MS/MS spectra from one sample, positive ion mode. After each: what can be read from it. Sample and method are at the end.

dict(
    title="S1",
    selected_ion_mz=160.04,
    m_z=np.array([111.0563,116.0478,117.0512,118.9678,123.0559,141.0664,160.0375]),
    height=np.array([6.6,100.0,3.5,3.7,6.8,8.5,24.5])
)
Fragments with one fitting formula: 111.0563 C5H7N2O+. No formula scored well. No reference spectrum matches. Elutes at 7.3 min.

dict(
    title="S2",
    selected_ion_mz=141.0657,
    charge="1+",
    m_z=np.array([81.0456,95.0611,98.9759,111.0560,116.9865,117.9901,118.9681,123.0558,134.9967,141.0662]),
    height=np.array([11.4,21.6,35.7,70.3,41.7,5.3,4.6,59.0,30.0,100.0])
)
Fragments with one fitting formula: 111.0560 C5H7N2O+, 95.0611 C5H7N2+, 81.0456 C4H5N2+. No formula scored well. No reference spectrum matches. Elutes at 7.3 min.

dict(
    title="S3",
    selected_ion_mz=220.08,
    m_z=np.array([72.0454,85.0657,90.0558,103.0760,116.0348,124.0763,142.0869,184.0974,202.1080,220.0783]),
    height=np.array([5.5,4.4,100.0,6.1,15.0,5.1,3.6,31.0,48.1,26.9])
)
Fragments with one fitting formula: 90.0558 C3H8NO2+. No formula scored well. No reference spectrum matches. Elutes at 7.5 min.

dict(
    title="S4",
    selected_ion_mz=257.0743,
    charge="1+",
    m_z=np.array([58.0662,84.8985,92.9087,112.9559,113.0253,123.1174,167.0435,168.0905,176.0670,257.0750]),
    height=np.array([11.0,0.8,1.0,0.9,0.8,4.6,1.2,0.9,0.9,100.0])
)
Fragments with one fitting formula: 58.0662 C3H8N+. No formula scored well. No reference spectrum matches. Elutes at 7.8 min.

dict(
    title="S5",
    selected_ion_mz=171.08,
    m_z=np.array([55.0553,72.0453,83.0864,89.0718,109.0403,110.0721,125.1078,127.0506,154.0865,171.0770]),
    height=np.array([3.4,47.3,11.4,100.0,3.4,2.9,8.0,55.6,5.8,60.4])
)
Fragments with one fitting formula: 83.0864 C6H11+. No formula scored well. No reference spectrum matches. Elutes at 7.8 min.

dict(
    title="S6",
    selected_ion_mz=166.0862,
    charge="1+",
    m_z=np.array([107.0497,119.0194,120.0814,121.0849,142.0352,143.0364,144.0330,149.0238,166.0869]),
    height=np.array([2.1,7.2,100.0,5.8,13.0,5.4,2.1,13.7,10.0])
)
Fragments with one fitting formula: 120.0814 C8H10N+. Commonly read as 120.0814 (phenylalanine immonium), though other structures fit. No formula scored well. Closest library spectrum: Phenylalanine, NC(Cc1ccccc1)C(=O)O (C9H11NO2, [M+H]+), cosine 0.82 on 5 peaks; too weak to name it. Elutes at 7.9 min.

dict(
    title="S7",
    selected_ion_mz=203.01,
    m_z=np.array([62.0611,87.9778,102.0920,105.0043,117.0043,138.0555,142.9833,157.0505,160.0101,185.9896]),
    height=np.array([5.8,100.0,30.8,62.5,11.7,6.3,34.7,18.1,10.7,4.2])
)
No formula scored well. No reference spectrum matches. Elutes at 8.2 min.

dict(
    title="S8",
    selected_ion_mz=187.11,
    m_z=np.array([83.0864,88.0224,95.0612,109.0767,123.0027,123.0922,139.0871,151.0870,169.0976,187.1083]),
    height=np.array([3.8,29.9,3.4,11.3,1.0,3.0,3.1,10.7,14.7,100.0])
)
Fragments with one fitting formula: 123.0922 C7H11N2+, 109.0767 C6H9N2+, 95.0612 C5H7N2+, 83.0864 C6H11+. No formula scored well. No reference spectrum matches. Elutes at 8.2 min.

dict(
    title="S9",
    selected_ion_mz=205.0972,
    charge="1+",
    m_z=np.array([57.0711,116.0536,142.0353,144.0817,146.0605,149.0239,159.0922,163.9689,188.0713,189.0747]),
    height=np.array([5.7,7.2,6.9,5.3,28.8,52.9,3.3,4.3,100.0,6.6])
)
Fragments with one fitting formula: 144.0817 C10H10N+. No formula scored well. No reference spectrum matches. Elutes at 8.4 min.

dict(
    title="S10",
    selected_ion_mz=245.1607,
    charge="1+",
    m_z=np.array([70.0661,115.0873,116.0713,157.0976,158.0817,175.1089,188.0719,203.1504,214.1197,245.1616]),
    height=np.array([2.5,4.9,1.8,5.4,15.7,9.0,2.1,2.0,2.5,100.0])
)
Fragments with one fitting formula: 116.0713 C5H10NO2+, 115.0873 C5H11N2O+, 70.0661 C4H8N+. Commonly read as 70.0661 (proline immonium), though other structures fit. No formula scored well. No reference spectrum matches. Elutes at 8.6 min.

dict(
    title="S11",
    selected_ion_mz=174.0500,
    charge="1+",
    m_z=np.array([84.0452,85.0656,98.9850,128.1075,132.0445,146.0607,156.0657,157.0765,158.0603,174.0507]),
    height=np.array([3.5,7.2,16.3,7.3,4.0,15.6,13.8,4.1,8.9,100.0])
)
No formula scored well. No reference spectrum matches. Elutes at 8.6 min.

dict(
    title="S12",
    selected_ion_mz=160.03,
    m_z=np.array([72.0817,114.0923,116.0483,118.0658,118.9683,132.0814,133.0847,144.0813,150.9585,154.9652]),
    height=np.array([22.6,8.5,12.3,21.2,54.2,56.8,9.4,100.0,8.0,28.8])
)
Likely inorganic or metal-containing ion. This scan alone may not settle the call. (p = 0.78). Elutes at 8.6 min.

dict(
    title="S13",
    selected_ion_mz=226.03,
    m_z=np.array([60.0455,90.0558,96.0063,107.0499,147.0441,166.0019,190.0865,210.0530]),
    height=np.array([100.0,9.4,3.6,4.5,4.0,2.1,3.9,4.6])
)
Fragments with one fitting formula: 60.0455 C2H6NO+. No formula scored well. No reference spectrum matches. Elutes at 8.7 min.

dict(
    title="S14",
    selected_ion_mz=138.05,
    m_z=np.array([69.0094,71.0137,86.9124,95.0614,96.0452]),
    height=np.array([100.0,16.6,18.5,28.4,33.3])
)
No formula scored well. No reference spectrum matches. Elutes at 8.8 min.

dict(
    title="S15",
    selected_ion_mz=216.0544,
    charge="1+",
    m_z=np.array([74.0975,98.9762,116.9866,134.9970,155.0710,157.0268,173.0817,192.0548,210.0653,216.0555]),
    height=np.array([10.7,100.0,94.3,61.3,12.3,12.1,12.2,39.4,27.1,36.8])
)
Probably not a sample metabolite as such: calcium adduct ion, CaC7H14NO4+. (p = 0.66). Elutes at 8.9 min.

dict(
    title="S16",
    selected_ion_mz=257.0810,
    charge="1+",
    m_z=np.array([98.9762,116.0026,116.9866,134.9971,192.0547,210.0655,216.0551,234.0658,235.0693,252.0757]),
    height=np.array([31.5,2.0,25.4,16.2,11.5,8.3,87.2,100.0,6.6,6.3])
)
Likely metal adduct ion. (p = 0.66). Elutes at 9.0 min.

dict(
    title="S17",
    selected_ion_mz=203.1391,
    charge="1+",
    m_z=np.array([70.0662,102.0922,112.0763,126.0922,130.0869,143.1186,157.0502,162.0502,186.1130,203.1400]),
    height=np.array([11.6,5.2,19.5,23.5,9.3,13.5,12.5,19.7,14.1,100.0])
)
Fragments with one fitting formula: 143.1186 C7H15N2O+, 130.0869 C6H12NO2+, 126.0922 C7H12NO+, 112.0763 C6H10NO+, 102.0922 C5H12NO+, 70.0662 C4H8N+. Commonly read as 70.0662 (proline immonium), though other structures fit. No formula scored well. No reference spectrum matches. Elutes at 9.1 min.

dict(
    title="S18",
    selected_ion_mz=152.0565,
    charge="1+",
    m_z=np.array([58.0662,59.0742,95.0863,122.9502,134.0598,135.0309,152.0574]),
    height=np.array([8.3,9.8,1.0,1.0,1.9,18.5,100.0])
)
No formula scored well. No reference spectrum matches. Elutes at 9.5 min.

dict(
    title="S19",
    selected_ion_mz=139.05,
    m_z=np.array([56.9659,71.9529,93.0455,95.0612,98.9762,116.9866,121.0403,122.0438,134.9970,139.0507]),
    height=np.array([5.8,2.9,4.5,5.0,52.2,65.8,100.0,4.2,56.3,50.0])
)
Fragments with one fitting formula: 95.0612 C5H7N2+. No formula scored well. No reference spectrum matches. Elutes at 9.6 min.

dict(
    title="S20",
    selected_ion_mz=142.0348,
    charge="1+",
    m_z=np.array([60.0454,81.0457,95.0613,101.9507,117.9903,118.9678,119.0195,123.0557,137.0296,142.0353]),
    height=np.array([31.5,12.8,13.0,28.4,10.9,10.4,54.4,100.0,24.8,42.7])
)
No formula scored well. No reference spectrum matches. Elutes at 9.7 min.

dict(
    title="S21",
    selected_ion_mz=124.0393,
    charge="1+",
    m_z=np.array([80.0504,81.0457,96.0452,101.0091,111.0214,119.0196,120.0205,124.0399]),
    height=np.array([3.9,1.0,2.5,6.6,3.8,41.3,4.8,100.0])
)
Fragments with one fitting formula: 96.0452 C5H6NO+, 80.0504 C5H6N+. No formula scored well. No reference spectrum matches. Elutes at 9.7 min.

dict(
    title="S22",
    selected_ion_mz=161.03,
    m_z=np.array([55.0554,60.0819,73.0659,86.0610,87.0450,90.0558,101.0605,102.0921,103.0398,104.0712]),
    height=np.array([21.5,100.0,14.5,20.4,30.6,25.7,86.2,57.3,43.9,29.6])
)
Fragments with one fitting formula: 90.0558 C3H8NO2+. No formula scored well. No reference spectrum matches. Elutes at 9.7 min.

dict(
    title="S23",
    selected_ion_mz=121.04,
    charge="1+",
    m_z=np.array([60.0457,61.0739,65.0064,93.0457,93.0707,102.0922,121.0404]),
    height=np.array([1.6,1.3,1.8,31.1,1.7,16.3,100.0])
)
No formula scored well. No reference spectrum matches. Elutes at 10.0 min.

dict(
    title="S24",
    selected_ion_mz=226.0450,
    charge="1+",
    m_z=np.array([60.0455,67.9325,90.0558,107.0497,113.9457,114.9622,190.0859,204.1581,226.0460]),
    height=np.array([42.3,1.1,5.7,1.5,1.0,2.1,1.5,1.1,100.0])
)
Fragments with one fitting formula: 90.0558 C3H8NO2+, 60.0455 C2H6NO+. No formula scored well. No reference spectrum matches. Elutes at 10.0 min.

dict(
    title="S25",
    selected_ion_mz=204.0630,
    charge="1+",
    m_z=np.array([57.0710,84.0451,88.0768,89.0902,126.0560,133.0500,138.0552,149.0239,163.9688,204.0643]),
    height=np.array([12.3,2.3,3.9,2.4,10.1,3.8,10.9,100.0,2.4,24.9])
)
Fragments with one fitting formula: 126.0560 C6H8NO2+, 57.0710 C4H9+. No formula scored well. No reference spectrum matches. Elutes at 10.1 min.

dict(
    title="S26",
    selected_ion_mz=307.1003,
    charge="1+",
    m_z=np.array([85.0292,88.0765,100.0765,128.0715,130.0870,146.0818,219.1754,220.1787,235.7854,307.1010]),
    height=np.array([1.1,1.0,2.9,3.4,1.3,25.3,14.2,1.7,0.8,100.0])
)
Fragments with one fitting formula: 146.0818 C6H12NO3+, 130.0870 C6H12NO2+, 128.0715 C6H10NO2+, 100.0765 C5H10NO+. No formula scored well. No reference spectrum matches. Elutes at 10.1 min.

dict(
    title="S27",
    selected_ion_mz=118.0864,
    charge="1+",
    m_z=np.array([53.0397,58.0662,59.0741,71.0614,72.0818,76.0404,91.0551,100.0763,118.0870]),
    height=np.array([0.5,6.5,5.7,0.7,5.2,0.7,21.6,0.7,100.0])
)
Fragments with one fitting formula: 72.0818 C4H10N+, 58.0662 C3H8N+. No formula scored well. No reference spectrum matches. Elutes at 10.1 min.

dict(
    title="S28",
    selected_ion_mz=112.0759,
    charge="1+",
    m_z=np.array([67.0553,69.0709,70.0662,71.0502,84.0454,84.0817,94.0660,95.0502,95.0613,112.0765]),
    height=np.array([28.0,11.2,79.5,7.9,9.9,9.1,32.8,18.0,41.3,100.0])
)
Fragments with one fitting formula: 95.0502 C6H7O+, 94.0660 C6H8N+, 84.0817 C5H10N+, 84.0454 C4H6NO+, 71.0502 C4H7O+, 70.0662 C4H8N+, 69.0709 C5H9+, 67.0553 C5H7+. Commonly read as 70.0662 (proline immonium), though other structures fit. No formula scored well. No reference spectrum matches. Elutes at 10.3 min.

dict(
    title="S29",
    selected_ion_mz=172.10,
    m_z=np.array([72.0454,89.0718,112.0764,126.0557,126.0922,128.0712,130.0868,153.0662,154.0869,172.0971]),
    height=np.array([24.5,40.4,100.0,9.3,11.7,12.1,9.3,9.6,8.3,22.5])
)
No formula scored well. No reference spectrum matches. Elutes at 10.3 min.

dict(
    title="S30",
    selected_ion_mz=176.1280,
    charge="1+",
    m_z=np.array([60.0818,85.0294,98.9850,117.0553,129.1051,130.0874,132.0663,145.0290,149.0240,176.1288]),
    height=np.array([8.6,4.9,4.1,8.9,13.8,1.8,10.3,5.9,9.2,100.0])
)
Fragments with one fitting formula: 132.0663 C5H10NO3+, 130.0874 C6H12NO2+, 117.0553 C5H9O3+, 60.0818 C3H10N+. No formula scored well. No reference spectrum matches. Elutes at 10.4 min.

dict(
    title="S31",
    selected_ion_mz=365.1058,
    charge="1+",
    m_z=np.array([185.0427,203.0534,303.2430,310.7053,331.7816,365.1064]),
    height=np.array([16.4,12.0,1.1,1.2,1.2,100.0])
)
No formula scored well. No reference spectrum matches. Elutes at 11.1 min.

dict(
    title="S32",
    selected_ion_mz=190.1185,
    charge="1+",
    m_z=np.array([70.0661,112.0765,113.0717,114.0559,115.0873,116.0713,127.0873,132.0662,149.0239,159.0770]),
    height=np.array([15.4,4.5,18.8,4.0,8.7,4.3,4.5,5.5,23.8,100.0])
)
Fragments with one fitting formula: 159.0770 C6H11N2O3+, 132.0662 C5H10NO3+, 115.0873 C5H11N2O+, 113.0717 C5H9N2O+, 70.0661 C4H8N+. Commonly read as 70.0661 (proline immonium), though other structures fit. No formula scored well. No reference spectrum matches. Elutes at 11.2 min.

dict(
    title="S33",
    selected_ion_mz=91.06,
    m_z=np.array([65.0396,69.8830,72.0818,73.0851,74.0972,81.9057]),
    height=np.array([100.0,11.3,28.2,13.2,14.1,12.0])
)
No formula scored well. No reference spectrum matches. Elutes at 11.2 min.

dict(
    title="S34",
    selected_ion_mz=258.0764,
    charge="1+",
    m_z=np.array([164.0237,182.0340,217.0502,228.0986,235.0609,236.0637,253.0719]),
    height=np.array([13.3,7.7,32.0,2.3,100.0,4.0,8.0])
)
Probably not a sample metabolite as such: calcium adduct ion, CaC8H16N3O4+. (p = 0.65). Elutes at 11.2 min.

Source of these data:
Organism: Geodermatophilaceae_bacterium
MS platform: Q Exactive
Preparation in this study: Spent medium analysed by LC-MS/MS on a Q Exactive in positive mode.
Sample: material: spent medium; method: Q Exactive, positive mode, LC-MS/MS; strain: URHA0031; treatment: bacterial isolate incubation in plant exudates
Project: Avena isolates exudates uptake
Tags: Avena, isolates, exudates, uptake
